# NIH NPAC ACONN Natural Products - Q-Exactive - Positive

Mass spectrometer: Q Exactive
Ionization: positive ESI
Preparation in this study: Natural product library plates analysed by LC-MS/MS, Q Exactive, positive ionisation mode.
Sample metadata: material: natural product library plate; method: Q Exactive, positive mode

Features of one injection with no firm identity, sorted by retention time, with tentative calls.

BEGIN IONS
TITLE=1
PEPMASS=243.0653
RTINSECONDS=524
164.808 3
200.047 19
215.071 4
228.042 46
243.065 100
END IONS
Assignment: Ion C14H11O4+, likely [M+H]+ of C14H10O4; structure open.
Candidates for C14H10O4 [M+H]+, with the chance of each: 5-hydroxy-3-methoxyxanthone, COc1ccc2c(=O)c3cccc(O)c3oc2c1, p=0.11 | 7-hydroxy-8-methoxybenzo[c]chromen-6-one, COc1ccc2c(c1O)c(=O)oc1ccccc12, p=0.06 | 5-Hydroxy-2-methoxyxanthone, COc1ccc2oc3c(O)cccc3c(=O)c2c1, p=0.06 | not listed, p=0.77

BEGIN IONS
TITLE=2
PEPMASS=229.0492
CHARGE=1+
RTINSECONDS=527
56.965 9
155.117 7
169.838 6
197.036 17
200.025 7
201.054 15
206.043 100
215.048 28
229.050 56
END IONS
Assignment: Tentative composition C13H9O4+. A better scan would help confirm this. Much of the strong signal is not assigned to this ion.

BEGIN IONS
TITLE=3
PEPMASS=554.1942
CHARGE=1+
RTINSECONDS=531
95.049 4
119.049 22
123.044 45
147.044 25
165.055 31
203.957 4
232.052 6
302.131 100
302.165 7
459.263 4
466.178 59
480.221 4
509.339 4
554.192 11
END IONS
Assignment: Tentative formulas, best first: C29H33NO8P+ (85% of fragment height). The first would be C29H32NO8P as [M+H]+. By mass alone: 123.044 C7H7O2+.

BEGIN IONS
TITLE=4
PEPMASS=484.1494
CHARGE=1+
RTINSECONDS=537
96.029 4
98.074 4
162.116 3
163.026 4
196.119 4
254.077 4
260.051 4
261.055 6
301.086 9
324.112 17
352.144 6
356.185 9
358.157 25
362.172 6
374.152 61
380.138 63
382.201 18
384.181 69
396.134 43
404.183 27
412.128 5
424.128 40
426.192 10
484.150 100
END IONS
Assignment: Tentative formulas, best first: C23H28NNaO7P+ (91% of fragment height). Neutral losses: C2H4O2 to 424.128, HPO3 to 404.183.

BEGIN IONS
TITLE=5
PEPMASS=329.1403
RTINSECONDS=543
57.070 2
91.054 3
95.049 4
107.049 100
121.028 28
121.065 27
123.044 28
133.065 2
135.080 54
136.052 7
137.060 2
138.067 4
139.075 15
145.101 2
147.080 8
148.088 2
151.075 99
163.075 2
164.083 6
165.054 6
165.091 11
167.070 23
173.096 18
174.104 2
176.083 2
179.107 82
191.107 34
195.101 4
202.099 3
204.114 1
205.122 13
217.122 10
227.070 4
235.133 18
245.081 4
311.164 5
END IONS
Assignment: By mass alone: 151.075 C9H11O2+, 135.080 C9H11O+, 123.044 C7H7O2+, 121.065 C8H9O+, 107.049 C7H7O+.

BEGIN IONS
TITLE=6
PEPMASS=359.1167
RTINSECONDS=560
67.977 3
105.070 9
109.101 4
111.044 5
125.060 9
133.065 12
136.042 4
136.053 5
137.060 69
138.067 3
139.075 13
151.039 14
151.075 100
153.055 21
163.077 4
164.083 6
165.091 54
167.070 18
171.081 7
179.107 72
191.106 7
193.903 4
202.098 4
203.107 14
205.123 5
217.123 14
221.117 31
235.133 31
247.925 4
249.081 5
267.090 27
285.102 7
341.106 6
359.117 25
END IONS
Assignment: Tentative formulas, best first: C16H21ClFN2O4+ (94% of fragment height); C16H23O7S+ (94% of fragment height). The first would be C16H20ClFN2O4 as [M+H]+. By mass alone: 165.091 C10H13O2+, 153.055 C8H9O3+, 151.075 C9H11O2+, 137.060 C8H9O2+, 125.060 C7H9O2+, 111.044 C6H7O2+, 105.070 C8H9+.

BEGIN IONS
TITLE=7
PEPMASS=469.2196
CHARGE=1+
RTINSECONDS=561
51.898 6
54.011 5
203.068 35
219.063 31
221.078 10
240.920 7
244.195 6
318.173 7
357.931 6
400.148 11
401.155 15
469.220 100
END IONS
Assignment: Tentative composition C25H34NaO7+.
Candidates for C25H34O7 [M+Na]+, with the chance of each: CCOC(=O)C(OC1OC2OC3(C)CCC4C(C)CCC(C1C)C24OO3)c1ccccc1, p=0.16 | COC(=O)CCc1ccc(OC2OC3OC4(C)CCC5C(C)CCC(C2C)C35OO4)cc1, p=0.06 | COC(=O)C(C)c1ccc(OC2OC3OC4(C)CCC5C(C)CCC(C2C)C35OO4)cc1, p=0.05 | not listed, p=0.73

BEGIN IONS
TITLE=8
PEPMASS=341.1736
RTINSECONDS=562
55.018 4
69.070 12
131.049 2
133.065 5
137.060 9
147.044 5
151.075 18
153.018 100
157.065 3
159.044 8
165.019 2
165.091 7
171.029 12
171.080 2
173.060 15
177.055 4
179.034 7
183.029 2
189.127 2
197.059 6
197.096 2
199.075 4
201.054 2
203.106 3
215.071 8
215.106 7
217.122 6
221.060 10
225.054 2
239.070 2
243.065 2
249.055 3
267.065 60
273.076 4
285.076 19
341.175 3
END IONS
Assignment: By mass alone: 165.091 C10H13O2+, 151.075 C9H11O2+, 137.060 C8H9O2+, 69.070 C5H9+.

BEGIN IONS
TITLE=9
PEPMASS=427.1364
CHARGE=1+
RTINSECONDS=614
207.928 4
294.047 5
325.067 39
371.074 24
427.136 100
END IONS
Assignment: Tentative composition C21H24NaO8+.

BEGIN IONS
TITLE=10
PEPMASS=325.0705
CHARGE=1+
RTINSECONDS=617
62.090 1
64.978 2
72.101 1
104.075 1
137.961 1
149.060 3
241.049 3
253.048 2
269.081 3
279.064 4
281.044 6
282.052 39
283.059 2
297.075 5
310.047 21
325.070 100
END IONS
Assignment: Likely Sterigmatocystin, COc1cc2c(c3oc4cccc(O)c4c(=O)c13)C1C=COC1O2 (C18H12O6, [M+H]+).
Candidates for C18H12O6 [M+H]+, with the chance of each: Sterigmatocystin, COc1cc2c(c3oc4cccc(O)c4c(=O)c13)C1C=COC1O2, p=0.73 | not listed, p=0.27

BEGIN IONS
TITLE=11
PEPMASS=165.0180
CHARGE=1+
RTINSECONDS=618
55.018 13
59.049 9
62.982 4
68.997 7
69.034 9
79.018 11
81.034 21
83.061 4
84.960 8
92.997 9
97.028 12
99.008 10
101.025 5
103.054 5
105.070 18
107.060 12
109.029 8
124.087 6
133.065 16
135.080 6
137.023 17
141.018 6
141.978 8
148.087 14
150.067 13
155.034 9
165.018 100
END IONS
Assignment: Neutral losses: CO to 137.023, C3H2O3 to 79.018. By mass alone: 109.029 C6H5O2+, 99.008 C4H3O3+, 81.034 C5H5O+, 79.018 C5H3O+, 69.034 C4H5O+.

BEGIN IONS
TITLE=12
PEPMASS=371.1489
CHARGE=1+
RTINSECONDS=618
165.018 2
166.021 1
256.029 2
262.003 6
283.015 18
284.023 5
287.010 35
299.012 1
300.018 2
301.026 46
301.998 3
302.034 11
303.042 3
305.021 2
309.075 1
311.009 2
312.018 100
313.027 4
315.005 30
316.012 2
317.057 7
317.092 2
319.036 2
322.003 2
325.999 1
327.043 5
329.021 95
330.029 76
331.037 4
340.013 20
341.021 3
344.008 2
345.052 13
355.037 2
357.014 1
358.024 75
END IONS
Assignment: The ion is C21H23O6+. A better scan would help confirm this. Much of the strong signal is not assigned to this ion.

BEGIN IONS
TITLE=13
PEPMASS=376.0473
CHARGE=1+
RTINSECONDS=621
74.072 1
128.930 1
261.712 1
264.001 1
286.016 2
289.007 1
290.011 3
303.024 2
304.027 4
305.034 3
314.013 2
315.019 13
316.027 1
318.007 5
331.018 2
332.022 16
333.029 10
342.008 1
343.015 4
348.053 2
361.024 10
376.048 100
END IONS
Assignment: Neutral losses: CO to 348.053.

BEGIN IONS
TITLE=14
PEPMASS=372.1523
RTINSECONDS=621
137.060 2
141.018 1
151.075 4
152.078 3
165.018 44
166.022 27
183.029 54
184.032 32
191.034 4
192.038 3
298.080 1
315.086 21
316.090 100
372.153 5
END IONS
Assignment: The ion is C21H23O6+. The selected precursor is its M+1 isotope peak.

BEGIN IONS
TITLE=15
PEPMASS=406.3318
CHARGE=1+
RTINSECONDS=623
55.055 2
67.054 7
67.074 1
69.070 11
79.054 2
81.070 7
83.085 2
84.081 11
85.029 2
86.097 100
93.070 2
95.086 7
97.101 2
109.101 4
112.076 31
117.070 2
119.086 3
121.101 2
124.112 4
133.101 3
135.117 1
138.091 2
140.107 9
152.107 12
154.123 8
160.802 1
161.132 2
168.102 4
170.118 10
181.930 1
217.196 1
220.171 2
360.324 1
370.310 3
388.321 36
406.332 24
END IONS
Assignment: Tentatively the lipid FA 20:3;O2 amide of piperidine (C25H43NO3, [M+H]+).

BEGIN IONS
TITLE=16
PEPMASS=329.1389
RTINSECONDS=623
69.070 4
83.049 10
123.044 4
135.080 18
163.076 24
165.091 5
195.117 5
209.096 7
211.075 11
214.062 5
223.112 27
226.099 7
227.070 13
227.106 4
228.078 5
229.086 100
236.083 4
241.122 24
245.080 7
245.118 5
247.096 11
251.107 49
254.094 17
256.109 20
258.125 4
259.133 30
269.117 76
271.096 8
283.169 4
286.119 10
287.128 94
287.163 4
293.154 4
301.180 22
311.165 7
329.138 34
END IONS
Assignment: Tentative composition C19H21O5+.
